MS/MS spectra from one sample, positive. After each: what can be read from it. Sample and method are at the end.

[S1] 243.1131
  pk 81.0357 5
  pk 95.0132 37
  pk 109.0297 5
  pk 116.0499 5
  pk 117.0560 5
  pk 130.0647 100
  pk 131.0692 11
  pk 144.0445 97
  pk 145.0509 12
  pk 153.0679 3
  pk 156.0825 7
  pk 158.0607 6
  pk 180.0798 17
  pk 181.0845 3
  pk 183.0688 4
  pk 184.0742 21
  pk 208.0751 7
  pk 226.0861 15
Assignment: Likely formula C14H14N2O2 ([M+H]+, ion C14H15N2O2+). It comes off at 315 s.
Peaks:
95.0132 C5H3O2+
116.0499 C8H6N+
130.0647 C9H8N+
144.0445 C9H6NO+ loss of C5H9NO
158.0607 C10H8NO+ loss of C4H7NO
208.0751 C14H10NO+ loss of H2O + NH3
226.0861 C14H12NO2+ loss of NH3

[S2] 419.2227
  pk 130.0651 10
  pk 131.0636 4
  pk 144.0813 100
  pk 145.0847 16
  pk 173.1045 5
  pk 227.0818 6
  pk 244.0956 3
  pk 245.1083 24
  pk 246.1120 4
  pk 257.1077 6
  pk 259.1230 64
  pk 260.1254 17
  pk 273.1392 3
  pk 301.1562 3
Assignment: Best ion formula, uncertain: C28H27N4+. It comes off at 323 s.
Peaks:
130.0651 C9H8N+
144.0813 C10H10N+
245.1083 C17H13N2+
257.1077 C18H13N2+
259.1230 C18H15N2+

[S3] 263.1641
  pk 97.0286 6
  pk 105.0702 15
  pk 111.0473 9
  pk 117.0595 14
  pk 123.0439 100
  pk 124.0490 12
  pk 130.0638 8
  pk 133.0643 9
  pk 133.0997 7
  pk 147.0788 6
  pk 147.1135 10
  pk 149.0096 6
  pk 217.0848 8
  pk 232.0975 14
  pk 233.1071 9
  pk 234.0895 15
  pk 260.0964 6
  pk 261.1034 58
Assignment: Best ion formula, uncertain: C16H23O3+. Some main peaks are unassigned, so the spectrum may be mixed. It comes off at 332 s.

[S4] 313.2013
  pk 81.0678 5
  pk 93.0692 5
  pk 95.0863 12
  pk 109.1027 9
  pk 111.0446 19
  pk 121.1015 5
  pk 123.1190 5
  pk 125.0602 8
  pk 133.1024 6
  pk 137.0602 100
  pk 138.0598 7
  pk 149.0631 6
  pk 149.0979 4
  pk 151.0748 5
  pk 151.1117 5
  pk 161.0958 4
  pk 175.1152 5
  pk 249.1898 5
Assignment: Best ion formula, uncertain: C17H29O5+. It comes off at 347 s.
Peaks:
93.0692 C7H9+
95.0863 C7H11+
111.0446 C6H7O2+
121.1015 C9H13+
125.0602 C7H9O2+
137.0602 C8H9O2+
151.0748 C9H11O2+
151.1117 C10H15O+
161.0958 C11H13O+
Candidates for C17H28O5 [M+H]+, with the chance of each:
0.13 7-O-methylkoninginin D, CCCCCCC(O)C1CC(OC)C2=C(O1)C(O)CCC2=O
0.06 Fusidilactone E, CCC(C)CC(C)C=CC1OC2C(C)OC(=O)C2C(O)C1O
0.81 not listed

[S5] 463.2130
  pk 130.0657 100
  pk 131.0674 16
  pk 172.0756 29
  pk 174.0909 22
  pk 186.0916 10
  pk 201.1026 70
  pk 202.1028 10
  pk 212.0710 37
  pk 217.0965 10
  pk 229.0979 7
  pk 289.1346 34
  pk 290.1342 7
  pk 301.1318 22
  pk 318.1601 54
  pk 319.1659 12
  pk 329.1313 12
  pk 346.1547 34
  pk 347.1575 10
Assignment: Fragments with one fitting formula: 130.0657 C9H8N+. Possible markers: 130.0657 (indole methylene). It comes off at 371 s.

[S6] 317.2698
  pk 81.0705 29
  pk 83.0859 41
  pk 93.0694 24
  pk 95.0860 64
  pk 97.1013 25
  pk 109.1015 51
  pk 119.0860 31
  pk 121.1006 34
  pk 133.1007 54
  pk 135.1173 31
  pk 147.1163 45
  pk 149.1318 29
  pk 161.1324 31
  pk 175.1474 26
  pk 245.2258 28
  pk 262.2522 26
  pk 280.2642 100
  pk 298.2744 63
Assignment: Likely formula C18H36O4 ([M+H]+, ion C18H37O4+). It comes off at 372 s.
Peaks:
81.0705 C6H9+
83.0859 C6H11+
93.0694 C7H9+
95.0860 C7H11+
97.1013 C7H13+
109.1015 C8H13+
119.0860 C9H11+
121.1006 C9H13+
133.1007 C10H13+
135.1173 C10H15+
147.1163 C11H15+
149.1318 C11H17+
161.1324 C12H17+
245.2258 C18H29+ loss of H8O4

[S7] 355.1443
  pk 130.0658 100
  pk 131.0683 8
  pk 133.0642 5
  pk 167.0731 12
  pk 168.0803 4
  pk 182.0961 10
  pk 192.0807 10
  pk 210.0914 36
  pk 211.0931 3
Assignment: Likely formula C23H18N2O2 ([M+H]+, ion C23H19N2O2+). It comes off at 388 s.
Peaks:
130.0658 C9H8N+
133.0642 C9H9O+
167.0731 C12H9N+•
168.0803 C12H10N+
182.0961 C13H12N+
192.0807 C14H10N+
210.0914 C14H12NO+

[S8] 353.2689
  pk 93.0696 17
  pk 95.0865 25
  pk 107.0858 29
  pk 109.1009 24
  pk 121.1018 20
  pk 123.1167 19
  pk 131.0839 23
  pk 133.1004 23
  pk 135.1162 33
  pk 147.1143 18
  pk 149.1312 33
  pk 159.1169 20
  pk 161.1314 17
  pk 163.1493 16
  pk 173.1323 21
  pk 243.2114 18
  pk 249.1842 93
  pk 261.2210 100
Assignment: A weak lead: MG 18:3, C21H36O4, [M+H]+. It comes off at 464 s.
Peaks:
93.0696 C7H9+
95.0865 C7H11+
107.0858 C8H11+
109.1009 C8H13+
121.1018 C9H13+
123.1167 C9H15+
133.1004 C10H13+
135.1162 C10H15+
159.1169 C12H15+
173.1323 C13H17+
243.2114 C18H27+
249.1842 C16H25O2+
261.2210 C18H29O+ loss of C3H8O3

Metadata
Source given for the study: food metagenome
MS platform: maXis
Food category: food_source_plant
Material: Sauerkraut_canned_low_sodium
Setting: solid material, frozen
Method: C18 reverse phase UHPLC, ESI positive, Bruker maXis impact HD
Extract: ethanol-water (19:1)
Title: GFOP - Food - Beverage - Data set 1
